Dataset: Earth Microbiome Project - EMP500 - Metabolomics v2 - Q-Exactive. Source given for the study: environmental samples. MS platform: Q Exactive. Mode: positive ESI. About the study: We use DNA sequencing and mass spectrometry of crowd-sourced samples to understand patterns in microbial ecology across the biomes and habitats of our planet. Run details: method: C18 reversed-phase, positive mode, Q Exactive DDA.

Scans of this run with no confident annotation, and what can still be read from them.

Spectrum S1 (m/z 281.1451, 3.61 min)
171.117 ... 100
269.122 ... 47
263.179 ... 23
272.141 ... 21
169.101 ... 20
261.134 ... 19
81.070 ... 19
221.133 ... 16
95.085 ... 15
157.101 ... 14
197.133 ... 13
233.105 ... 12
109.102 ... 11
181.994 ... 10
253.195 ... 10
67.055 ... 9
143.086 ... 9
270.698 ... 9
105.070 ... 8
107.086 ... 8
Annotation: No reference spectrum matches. Formula: undetermined. By mass alone: 95.085 C7H11+, 81.070 C6H9+, 67.055 C5H7+.

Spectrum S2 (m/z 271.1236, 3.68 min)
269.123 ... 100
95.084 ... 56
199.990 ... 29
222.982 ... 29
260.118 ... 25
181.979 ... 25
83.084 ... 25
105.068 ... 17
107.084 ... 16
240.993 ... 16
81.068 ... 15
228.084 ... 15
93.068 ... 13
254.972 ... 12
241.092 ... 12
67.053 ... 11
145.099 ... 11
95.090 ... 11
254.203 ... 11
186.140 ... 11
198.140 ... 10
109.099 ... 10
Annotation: Best ion formula, uncertain: C14H20N2NaS+. This ion alone may not settle the call. Much of the strong signal is not assigned to this ion.

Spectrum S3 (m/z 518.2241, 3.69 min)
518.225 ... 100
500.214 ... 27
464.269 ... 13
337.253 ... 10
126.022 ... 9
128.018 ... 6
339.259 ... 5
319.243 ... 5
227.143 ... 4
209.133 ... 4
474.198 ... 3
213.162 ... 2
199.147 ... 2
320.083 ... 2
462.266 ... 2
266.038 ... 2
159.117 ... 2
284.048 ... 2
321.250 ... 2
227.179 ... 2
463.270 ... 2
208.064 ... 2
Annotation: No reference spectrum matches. Formula: undetermined. Precursor loses H2O to 500.214. By mass alone: 159.117 C12H15+.

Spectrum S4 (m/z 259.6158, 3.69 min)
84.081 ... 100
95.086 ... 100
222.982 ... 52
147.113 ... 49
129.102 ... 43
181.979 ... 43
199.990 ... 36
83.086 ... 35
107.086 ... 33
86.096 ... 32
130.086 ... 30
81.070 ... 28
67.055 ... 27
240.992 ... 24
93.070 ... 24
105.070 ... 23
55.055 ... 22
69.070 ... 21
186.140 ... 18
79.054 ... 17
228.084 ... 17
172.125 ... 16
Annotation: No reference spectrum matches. Formula: undetermined. By mass alone: 55.055 C4H7+.

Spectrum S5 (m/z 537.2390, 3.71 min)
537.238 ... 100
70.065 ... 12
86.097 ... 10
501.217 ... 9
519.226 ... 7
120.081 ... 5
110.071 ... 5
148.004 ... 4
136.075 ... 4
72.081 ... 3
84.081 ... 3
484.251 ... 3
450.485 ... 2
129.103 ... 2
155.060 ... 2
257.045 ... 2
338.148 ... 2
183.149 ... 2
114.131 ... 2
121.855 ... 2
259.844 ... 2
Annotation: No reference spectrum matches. Formula: undetermined. Precursor loses 2 H2O to 501.217. By mass alone: 136.075 C8H10NO+, 120.081 C8H10N+, 110.071 C5H8N3+, 86.097 C5H12N+, 84.081 C5H10N+, 72.081 C4H10N+, 70.065 C4H8N+.

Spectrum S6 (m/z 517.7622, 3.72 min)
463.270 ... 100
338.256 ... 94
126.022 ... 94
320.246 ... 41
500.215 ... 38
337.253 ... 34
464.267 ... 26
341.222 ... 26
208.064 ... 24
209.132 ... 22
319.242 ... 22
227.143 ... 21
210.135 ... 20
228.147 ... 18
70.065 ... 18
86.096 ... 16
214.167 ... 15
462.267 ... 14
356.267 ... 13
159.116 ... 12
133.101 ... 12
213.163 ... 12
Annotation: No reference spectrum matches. Formula: undetermined. By mass alone: 133.101 C10H13+, 86.096 C5H12N+, 70.065 C4H8N+.

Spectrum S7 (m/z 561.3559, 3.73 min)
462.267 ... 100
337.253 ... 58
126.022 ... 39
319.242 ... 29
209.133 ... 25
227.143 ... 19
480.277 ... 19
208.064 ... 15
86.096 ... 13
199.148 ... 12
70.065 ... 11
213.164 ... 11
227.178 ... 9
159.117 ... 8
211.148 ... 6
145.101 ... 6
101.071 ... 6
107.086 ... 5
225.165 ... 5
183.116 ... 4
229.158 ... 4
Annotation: Likely formula C28H49NO7S ([M+NH4]+, ion C28H53N2O7S+). Confidence 0.73.
Assigned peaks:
480.277: C26H42NO5S+ loss of C2H11NO2
462.267: C26H40NO4S+ loss of C2H13NO3
337.253: C16H37N2O3S+
319.242: C16H35N2O2S+
227.143: C16H19O+
225.165: C17H21+
213.164: C16H21+
211.148: C16H19+
208.064: C7H14NO4S+
199.148: C15H19+
183.116: C14H15+
159.117: C12H15+
145.101: C11H13+
126.022: C2H8NO3S+
107.086: C8H11+
101.071: C4H9N2O+
86.096: C5H12N+
70.065: C4H8N+

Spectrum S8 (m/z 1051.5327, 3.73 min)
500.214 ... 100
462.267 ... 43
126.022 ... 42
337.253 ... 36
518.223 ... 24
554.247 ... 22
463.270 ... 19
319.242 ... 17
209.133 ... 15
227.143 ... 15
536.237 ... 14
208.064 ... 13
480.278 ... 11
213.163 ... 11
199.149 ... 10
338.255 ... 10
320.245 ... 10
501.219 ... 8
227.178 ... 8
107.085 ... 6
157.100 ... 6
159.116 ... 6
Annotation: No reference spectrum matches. Formula: undetermined. By mass alone: 159.116 C12H15+, 107.085 C8H11+.

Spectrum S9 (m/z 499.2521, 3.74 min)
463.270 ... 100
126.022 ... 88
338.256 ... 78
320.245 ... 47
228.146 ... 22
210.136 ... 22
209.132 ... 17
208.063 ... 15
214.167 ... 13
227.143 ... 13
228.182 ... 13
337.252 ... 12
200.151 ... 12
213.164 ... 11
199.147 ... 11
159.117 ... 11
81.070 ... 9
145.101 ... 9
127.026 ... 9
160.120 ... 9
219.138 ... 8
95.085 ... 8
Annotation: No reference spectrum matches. Formula: undetermined. By mass alone: 159.117 C12H15+, 145.101 C11H13+, 95.085 C7H11+, 81.070 C6H9+.

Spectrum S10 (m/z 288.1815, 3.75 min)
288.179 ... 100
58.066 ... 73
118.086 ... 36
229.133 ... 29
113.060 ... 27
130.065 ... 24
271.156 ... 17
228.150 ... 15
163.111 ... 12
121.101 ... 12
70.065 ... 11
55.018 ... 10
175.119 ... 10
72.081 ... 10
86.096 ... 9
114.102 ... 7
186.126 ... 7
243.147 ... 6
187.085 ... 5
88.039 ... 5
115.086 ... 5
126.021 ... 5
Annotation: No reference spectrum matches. Formula: undetermined. Precursor loses NH3 to 271.156. By mass alone: 121.101 C9H13+, 118.086 C5H12NO2+, 115.086 C5H11N2O+, 114.102 C5H12N3+, 113.060 C6H9O2+, 88.039 C3H6NO2+, 86.096 C5H12N+, 72.081 C4H10N+, 70.065 C4H8N+, 58.066 C3H8N+.

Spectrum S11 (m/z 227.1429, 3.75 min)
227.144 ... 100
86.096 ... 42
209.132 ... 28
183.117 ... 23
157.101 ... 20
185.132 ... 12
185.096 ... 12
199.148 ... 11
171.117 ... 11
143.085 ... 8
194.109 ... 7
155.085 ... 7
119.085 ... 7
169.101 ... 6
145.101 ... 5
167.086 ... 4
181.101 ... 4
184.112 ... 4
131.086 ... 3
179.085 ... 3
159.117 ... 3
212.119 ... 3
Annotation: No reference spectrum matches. Formula: undetermined. Precursor loses H2O to 209.132, CO to 199.148, C2H2O to 185.132, C3H6 to 185.096. By mass alone: 171.117 C13H15+, 169.101 C13H13+, 159.117 C12H15+, 157.101 C12H13+, 155.085 C12H11+, 145.101 C11H13+, 143.085 C11H11+, 131.086 C10H11+, 119.085 C9H11+.

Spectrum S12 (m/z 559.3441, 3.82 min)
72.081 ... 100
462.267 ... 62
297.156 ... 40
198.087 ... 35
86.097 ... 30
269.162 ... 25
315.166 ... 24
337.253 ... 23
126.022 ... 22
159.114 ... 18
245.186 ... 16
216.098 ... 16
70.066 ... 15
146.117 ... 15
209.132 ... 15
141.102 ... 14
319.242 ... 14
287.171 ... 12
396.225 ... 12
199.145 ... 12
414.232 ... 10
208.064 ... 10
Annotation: Best ion formula, uncertain: C25H47N6O8+. This scan alone may not settle the call. Confidence 0.54.
Assigned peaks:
462.267: C20H38N4O8+•
396.225: C18H30N5O5+
315.166: C13H23N4O5+
297.156: C13H21N4O4+
287.171: C12H23N4O4+
269.162: C12H21N4O3+
245.186: C12H25N2O3+
216.098: C8H14N3O4+
209.132: C16H17+
208.064: C13H8N2O+•
198.087: C8H12N3O3+
159.114: C7H15N2O2+
146.117: C7H16NO2+
141.102: C7H13N2O+
86.097: C5H12N+
72.081: C4H10N+
70.066: C4H8N+

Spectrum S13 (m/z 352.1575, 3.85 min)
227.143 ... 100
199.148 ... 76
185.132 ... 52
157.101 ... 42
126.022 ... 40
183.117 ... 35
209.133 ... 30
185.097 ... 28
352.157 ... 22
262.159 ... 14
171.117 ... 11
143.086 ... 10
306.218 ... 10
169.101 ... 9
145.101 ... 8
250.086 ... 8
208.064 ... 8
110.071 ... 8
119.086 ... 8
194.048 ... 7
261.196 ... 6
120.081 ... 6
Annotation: Best ion formula, uncertain: C18H26NO4S+. Confidence 0.64.
Assigned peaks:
352.157: precursor
227.143: C16H19O+
209.133: C16H17+
208.064: C7H14NO4S+
199.148: C15H19+
194.048: C6H12NO4S+
185.132: C14H17+
185.097: C13H13O+
183.117: C14H15+
171.117: C13H15+
169.101: C13H13+
157.101: C12H13+
145.101: C11H13+
143.086: C11H11+
126.022: C2H8NO3S+
120.081: C8H10N+
119.086: C9H11+

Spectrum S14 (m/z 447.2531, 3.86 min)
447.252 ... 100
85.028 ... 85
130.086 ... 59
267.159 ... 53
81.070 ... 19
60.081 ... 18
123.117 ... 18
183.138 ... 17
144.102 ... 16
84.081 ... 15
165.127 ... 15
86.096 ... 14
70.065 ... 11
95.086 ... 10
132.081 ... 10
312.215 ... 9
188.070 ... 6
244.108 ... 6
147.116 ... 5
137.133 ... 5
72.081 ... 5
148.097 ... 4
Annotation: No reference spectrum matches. Formula: undetermined. By mass alone: 165.127 C11H17O+, 147.116 C11H15+, 144.102 C7H14NO2+, 137.133 C10H17+, 132.081 C9H10N+, 130.086 C6H12NO2+, 123.117 C9H15+, 95.086 C7H11+, 86.096 C5H12N+, 85.028 C4H5O2+, 84.081 C5H10N+, 81.070 C6H9+, 72.081 C4H10N+, 70.065 C4H8N+, 60.081 C3H10N+.

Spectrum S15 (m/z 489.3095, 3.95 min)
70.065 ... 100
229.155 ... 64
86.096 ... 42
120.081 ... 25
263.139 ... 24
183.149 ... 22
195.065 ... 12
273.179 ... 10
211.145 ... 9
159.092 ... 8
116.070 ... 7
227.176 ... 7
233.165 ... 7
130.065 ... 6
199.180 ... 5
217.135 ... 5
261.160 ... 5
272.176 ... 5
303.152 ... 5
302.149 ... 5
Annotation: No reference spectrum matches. Formula: undetermined. By mass alone: 159.092 C10H11N2+, 130.065 C9H8N+, 120.081 C8H10N+, 116.070 C5H10NO2+, 86.096 C5H12N+, 70.065 C4H8N+.

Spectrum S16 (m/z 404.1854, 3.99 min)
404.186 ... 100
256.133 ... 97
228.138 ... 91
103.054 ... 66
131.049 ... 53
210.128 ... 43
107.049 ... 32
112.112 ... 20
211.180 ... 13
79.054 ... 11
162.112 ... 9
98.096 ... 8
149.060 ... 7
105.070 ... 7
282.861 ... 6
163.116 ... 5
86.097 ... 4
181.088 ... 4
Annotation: Likely formula C25H25NO4 ([M+H]+, ion C25H26NO4+). Confidence 0.82.
Assigned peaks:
404.186: precursor
256.133: C16H18NO2+
228.138: C15H18NO+
210.128: C15H16N+
162.112: C7H16NO3+
149.060: C9H9O2+
131.049: C9H7O+
112.112: C7H14N+
107.049: C7H7O+
105.070: C8H9+
103.054: C8H7+
98.096: C6H12N+
86.097: C5H12N+
79.054: C6H7+

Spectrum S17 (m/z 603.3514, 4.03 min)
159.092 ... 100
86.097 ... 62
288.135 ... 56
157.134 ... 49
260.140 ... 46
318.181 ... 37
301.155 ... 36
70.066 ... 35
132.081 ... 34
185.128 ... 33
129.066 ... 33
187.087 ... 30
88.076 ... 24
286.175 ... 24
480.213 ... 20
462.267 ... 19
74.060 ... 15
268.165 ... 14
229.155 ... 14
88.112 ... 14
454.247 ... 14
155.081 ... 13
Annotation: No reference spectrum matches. Formula: undetermined. By mass alone: 159.092 C10H11N2+, 157.134 C8H17N2O+, 155.081 C7H11N2O2+, 132.081 C9H10N+, 129.066 C5H9N2O2+, 88.112 C5H14N+, 88.076 C4H10NO+, 86.097 C5H12N+, 74.060 C3H8NO+, 70.066 C4H8N+.

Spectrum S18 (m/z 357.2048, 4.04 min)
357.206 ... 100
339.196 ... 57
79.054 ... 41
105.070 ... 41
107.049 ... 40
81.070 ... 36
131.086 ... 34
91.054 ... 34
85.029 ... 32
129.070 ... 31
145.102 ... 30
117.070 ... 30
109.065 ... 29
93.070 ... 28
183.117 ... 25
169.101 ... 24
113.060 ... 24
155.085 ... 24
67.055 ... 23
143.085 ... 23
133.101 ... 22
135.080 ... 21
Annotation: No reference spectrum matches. Formula: undetermined. By mass alone: 169.101 C13H13+, 155.085 C12H11+, 143.085 C11H11+, 135.080 C9H11O+, 133.101 C10H13+, 131.086 C10H11+, 129.070 C10H9+, 117.070 C9H9+, 113.060 C6H9O2+, 109.065 C7H9O+, 107.049 C7H7O+, 105.070 C8H9+, 93.070 C7H9+, 91.054 C7H7+, 85.029 C4H5O2+, 81.070 C6H9+, 79.054 C6H7+, 67.055 C5H7+.

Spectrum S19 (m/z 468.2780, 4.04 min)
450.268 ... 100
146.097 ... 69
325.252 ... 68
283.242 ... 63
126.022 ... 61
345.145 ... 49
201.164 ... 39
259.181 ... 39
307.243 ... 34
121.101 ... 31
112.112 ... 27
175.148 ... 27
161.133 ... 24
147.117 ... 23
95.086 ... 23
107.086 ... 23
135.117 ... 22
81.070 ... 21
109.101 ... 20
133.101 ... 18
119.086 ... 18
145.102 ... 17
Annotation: Likely CC(CC(=O)NCCS(=O)(=O)O)C1CCC2C3C(O)CC4CC(O)CCC4(C)C3CCC12C or a close isomer (C25H43NO6S, [M+H-H2O]+). Confidence 0.88.
Candidates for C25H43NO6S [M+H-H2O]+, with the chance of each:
CC(CC(=O)NCCS(=O)(=O)O)C1CCC2C3C(O)CC4CC(O)CCC4(C)C3CCC12C, p=0.20
other, p=0.80
Assigned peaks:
450.268: C25H40NO4S+ loss of H2O
325.252: C23H33O+
307.243: C23H31+
283.242: C21H31+
201.164: C15H21+
175.148: C13H19+
161.133: C12H17+
147.117: C11H15+
146.097: C10H12N+
145.102: C11H13+
135.117: C10H15+
133.101: C10H13+
126.022: C2H8NO3S+
121.101: C9H13+
119.086: C9H11+
112.112: C7H14N+
109.101: C8H13+
107.086: C8H11+
95.086: C7H11+
81.070: C6H9+

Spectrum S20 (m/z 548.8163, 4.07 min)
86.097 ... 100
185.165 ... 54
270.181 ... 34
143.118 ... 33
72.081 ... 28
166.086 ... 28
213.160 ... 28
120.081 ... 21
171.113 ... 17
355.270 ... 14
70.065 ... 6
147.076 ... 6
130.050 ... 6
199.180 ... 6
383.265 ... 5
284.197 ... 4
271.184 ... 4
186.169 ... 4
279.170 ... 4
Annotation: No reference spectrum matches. Formula: undetermined. By mass alone: 171.113 C8H15N2O2+, 166.086 C9H12NO2+, 147.076 C5H11N2O3+, 143.118 C7H15N2O+, 130.050 C5H8NO3+, 120.081 C8H10N+, 86.097 C5H12N+, 72.081 C4H10N+, 70.065 C4H8N+.

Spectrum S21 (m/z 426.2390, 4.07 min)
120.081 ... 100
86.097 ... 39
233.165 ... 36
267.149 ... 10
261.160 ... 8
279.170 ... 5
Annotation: [M+H]+ of C24H31N3O4; a weak lead is Leu-Phe-Phe, CC(C)CC(N)C(=O)NC(Cc1ccccc1)C(=O)NC(Cc1ccccc1)C(=O)O or something close to it. Likely class: Polypeptides. Confidence 0.53.
Candidates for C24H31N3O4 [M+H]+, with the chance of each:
Phe-Leu-Phe, CC(C)CC(NC(=O)C(N)Cc1ccccc1)C(=O)NC(Cc1ccccc1)C(=O)O, p=0.25
Leu-Phe-Phe, CC(C)CC(N)C(=O)NC(Cc1ccccc1)C(=O)NC(Cc1ccccc1)C(=O)O, p=0.14
Phe-Phe-Leu, CC(C)CC(NC(=O)C(Cc1ccccc1)NC(=O)C(N)Cc1ccccc1)C(=O)O, p=0.04
Phe-Ile-Phe, CCC(C)C(NC(=O)C(N)Cc1ccccc1)C(=O)NC(Cc1ccccc1)C(=O)O, p=0.03
other, p=0.54
Assigned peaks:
279.170: C15H23N2O3+
267.149: C17H19N2O+
261.160: C15H21N2O2+
233.165: C14H21N2O+
120.081: C8H10N+
86.097: C5H12N+

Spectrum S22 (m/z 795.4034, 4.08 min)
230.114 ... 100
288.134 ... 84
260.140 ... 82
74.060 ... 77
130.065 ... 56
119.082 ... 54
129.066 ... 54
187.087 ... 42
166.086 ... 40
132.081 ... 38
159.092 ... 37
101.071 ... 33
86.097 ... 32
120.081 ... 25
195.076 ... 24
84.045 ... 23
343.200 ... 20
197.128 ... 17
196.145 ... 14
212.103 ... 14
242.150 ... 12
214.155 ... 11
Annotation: Best ion formula, uncertain: C39H55N8O10+. Confidence 0.78.
Candidates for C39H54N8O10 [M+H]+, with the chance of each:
CCC(C)C(N)C(=O)NC(Cc1ccccc1)C(=O)NC(Cc1c[nH]c2ccccc12)C(=O)NC(C(=O)NC(CCC(N)=O)C(=O)NC(C(=O)O)C(C)O)C(C)O (in silico), p=0.06
CC(C)CC(NC(=O)C(NC(=O)C(NC(=O)C(N)CCC(N)=O)C(C)O)C(C)O)C(=O)NC(Cc1ccccc1)C(=O)NC(Cc1c[nH]c2ccccc12)C(=O)O (in silico), p=0.05
CCC(C)C(NC(=O)C(Cc1c[nH]c2ccccc12)NC(=O)C(N)Cc1ccccc1)C(=O)NC(C(=O)NC(CCC(N)=O)C(=O)NC(C(=O)O)C(C)O)C(C)O (in silico), p=0.03
other, p=0.86
Assigned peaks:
343.200: C16H23N8O+
288.134: C15H18N3O3+
260.140: C14H18N3O2+
242.150: C11H20N3O3+
230.114: C9H16N3O4+
214.155: C10H20N3O2+
212.103: C9H14N3O3+
197.128: C10H17N2O2+
196.145: C10H18N3O+
195.076: C9H11N2O3+
187.087: C11H11N2O+
166.086: C9H12NO2+
159.092: C10H11N2+
132.081: C9H10N+
130.065: C9H8N+
129.066: C5H9N2O2+
120.081: C8H10N+
119.082: C4H11N2O2+
101.071: C4H9N2O+
86.097: C5H12N+
84.045: C4H6NO+
74.060: C3H8NO+
